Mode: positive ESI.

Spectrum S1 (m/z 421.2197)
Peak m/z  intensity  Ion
223.0945  100
421.2183  37  C21H34NaO7+ (precursor)
224.0982  17
221.1150  5  C11H18NaO3+
Call: [M+Na]+ of C21H34O7; best candidate, uncertain: CCC(CC1CCC(C(C)C(=O)O)O1)OC(=O)C(C)C1CCC(CC(C)=O)O1. tR 543 s.
Structure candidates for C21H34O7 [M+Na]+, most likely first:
CCC(CC1CCC(C(C)C(=O)O)O1)OC(=O)C(C)C1CCC(CC(C)=O)O1 0.52
something else 0.48

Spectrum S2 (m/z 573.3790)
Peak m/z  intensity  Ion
217.1235  100  C14H17O2+
173.1342  82  C13H17+
171.1188  76  C13H15+
175.1134  54  C12H15O+
157.1037  52
211.1498  46  C16H19+
229.1592  42  C16H21O+
161.0981  42  C11H13O+
159.0823  42  C11H11O+
189.1288  40  C13H17O+
145.1039  36
267.1599  36  C15H23O4+
185.1341  36  C14H17+
159.1194  35
203.1436  32  C14H19O+
287.2015  31  C19H27O2+
175.1496  31  C13H19+
163.1140  30  C11H15O+
149.0990  29
191.1440  27  C13H19O+
199.1117  23  C14H15O+
147.1190  22  C11H15+
Call: Ion formula probably C34H53O7+. tR 681 s.

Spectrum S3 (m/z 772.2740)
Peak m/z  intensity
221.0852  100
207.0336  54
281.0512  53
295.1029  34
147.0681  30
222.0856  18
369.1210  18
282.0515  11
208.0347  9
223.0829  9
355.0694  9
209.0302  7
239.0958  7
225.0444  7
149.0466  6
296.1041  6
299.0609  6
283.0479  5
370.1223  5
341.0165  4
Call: Reads as siloxane background ion. tR 860 s.

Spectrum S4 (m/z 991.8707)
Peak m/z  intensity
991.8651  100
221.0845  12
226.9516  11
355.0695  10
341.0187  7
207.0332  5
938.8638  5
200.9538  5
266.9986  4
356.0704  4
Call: Reads as siloxane background ion. tR 821 s.

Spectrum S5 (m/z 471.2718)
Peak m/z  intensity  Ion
471.2703  100  C26H40NaO6+ (precursor)
327.1927  30
247.1298  12  C13H20NaO3+
427.2793  9  C25H40NaO4+ loss of CO2
299.1970  8  C18H28NaO2+
371.1823  7  C20H28NaO5+
301.1764  6  C17H26NaO3+
381.2371  6  C23H34NaO3+ loss of C3H6O3
395.2540  6  C24H36NaO3+ loss of C2H4O3
217.1205  5
328.1971  5
397.2324  5  C23H34NaO4+ loss of C3H6O2
441.2592  5  C25H38NaO5+ loss of CH2O
439.2427  5  C25H36NaO5+ loss of CH4O
411.2515  5  C24H36NaO4+ loss of C2H4O2
383.2216  4
363.2307  4
221.0797  4
245.1516  4
428.2853  4
413.2276  4  C23H34NaO5+ loss of C3H6O
271.1643  3
Call: Ion formula probably C26H40NaO6+. tR 665 s.

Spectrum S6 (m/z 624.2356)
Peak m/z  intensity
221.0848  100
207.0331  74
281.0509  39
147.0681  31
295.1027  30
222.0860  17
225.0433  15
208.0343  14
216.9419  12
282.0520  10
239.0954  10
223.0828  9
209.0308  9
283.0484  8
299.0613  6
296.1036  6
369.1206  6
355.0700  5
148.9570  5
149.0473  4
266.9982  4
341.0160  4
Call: Reads as siloxane background ion. tR 919 s.

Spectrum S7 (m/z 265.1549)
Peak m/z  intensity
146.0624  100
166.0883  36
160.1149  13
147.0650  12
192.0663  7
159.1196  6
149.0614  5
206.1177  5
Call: Tentative formulas, best first: C14H21N2O3+ (70% of fragment height). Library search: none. tR 211 s.

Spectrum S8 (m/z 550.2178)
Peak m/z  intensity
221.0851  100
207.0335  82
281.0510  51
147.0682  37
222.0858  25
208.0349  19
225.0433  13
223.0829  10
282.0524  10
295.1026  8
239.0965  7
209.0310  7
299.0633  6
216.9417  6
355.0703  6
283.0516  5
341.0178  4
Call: Reads as siloxane background ion. tR 871 s.

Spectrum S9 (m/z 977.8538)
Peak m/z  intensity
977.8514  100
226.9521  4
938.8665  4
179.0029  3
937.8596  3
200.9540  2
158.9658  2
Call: Reads as siloxane background ion. A better scan would help confirm this. tR 807 s.

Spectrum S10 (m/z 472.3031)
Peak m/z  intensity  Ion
472.3025  100  C26H43NNaO5+ (precursor)
397.2703  12  C24H38NaO3+ loss of C2H5NO2
454.2919  11  C26H41NNaO4+ loss of H2O
455.2957  4
398.2735  3
456.2984  1
399.2781  1
Call: [M+Na]+ of C26H43NO5; best candidate, uncertain: glycodeoxycholic acid, CC(CCC(=O)NCC(=O)O)C1CCC2C3CCC4CC(O)CCC4(C)C3CC(O)C12C. Likely class: Steroids and steroid derivatives. tR 646 s.
Structure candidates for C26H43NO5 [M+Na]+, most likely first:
glycodeoxycholic acid, CC(CCC(=O)NCC(=O)O)C1CCC2C3CCC4CC(O)CCC4(C)C3CC(O)C12C 0.68
Glycoursodeoxycholic acid, CC(CCC(=O)NCC(=O)O)C1CCC2C3C(O)CC4CC(O)CCC4(C)C3CCC12C 0.04
Glycohyodeoxycholic acid, CC(CCC(=O)NCC(=O)O)C1CCC2C3CC(O)C4CC(O)CCC4(C)C3CCC12C 0.04
something else 0.24

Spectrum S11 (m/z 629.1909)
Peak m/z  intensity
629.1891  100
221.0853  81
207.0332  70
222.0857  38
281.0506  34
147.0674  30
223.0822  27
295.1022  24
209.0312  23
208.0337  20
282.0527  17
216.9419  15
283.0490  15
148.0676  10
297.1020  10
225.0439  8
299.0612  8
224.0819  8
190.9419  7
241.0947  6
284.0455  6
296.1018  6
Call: Reads as siloxane background ion. tR 919 s.

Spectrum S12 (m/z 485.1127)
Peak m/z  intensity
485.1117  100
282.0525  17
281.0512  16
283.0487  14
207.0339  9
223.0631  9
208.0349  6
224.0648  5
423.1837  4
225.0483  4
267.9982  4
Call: Reads as siloxane background ion. tR 705 s.

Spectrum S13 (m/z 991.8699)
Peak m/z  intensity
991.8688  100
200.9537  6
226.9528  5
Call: Reads as siloxane background ion. A better scan would help confirm this. tR 867 s.

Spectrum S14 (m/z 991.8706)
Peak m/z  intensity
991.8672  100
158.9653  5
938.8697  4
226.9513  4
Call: Reads as siloxane background ion. A better scan would help confirm this. tR 857 s.

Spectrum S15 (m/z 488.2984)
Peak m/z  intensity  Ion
488.2971  100  C26H43NNaO6+ (precursor)
413.2654  11  C24H38NaO4+ loss of C2H5NO2
470.2866  11  C26H41NNaO5+ loss of H2O
471.2903  4
414.2686  3
403.2087  1  C21H32NaO6+ loss of C5H11N
452.2766  1
327.1931  1  C19H28NaO3+
395.2540  1  C24H36NaO3+ loss of C2H7NO3
371.1836  1  C20H28NaO5+
472.2919  1
415.2738  1
Call: Likely glycocholic acid, CC(CCC(=O)NCC(=O)O)C1CCC2C3C(O)CC4CC(O)CCC4(C)C3CC(O)C12C or a close isomer (C26H43NO6, [M+Na]+). Likely class: Steroids and steroid derivatives. tR 591 s.
Structure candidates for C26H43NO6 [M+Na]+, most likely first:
glycocholic acid, CC(CCC(=O)NCC(=O)O)C1CCC2C3C(O)CC4CC(O)CCC4(C)C3CC(O)C12C 0.39
CC(CCC(=O)NCC(=O)O)C1CCC2C3CC(O)C4CC(O)CCC4(C)C3CC(O)C12C 0.11
CC(CCC(=O)NCC(=O)O)C1CCC2C3(O)CCC4CC(O)CCC4(C)C3CC(O)C12C 0.05
something else 0.45

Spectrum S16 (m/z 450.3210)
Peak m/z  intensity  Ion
339.2670  100  C24H35O+
414.3001  84  C26H40NO3+ loss of 2 H2O
321.2563  83  C24H33+
215.1803  64  C16H23+
211.1486  52  C16H19+
229.1591  42  C16H21O+
340.2714  32
159.1188  31  C12H15+
243.1750  30  C17H23O+
161.1348  28  C12H17+
322.2613  28
147.1192  26
201.1651  26  C15H21+
415.3034  24
177.1285  23  C12H17O+
239.1802  23  C18H23+
203.1446  22  C14H19O+
163.1487  21  C12H19+
229.1951  21  C17H25+
257.1900  20  C18H25O+
225.1648  20  C17H21+
175.1489  20  C13H19+
Call: [M+H]+ of C26H43NO5, probably Glycoursodeoxycholic acid, CC(CCC(=O)NCC(=O)O)C1CCC2C3C(O)CC4CC(O)CCC4(C)C3CCC12C. Likely class: Steroids and steroid derivatives. tR 646 s.
Structure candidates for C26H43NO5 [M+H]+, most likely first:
Glycoursodeoxycholic acid, CC(CCC(=O)NCC(=O)O)C1CCC2C3C(O)CC4CC(O)CCC4(C)C3CCC12C 0.80
glycodeoxycholic acid, CC(CCC(=O)NCC(=O)O)C1CCC2C3CCC4CC(O)CCC4(C)C3CC(O)C12C 0.03
something else 0.17

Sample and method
Species: Streptomyces
MS platform: Bruker maXis ESI Quadrupole TOF
Study design: Extracts of many Streptomyces strains, mostly insect-associated, were profiled by untargeted LC-MS metabolomics to compare chemical diversity. Each run is a different strain grown on agar, so the design is a strain survey without defined replicate groups.
Extract: methanol, solid phase extraction
Material: agar culture extract
Medium: YPM agar
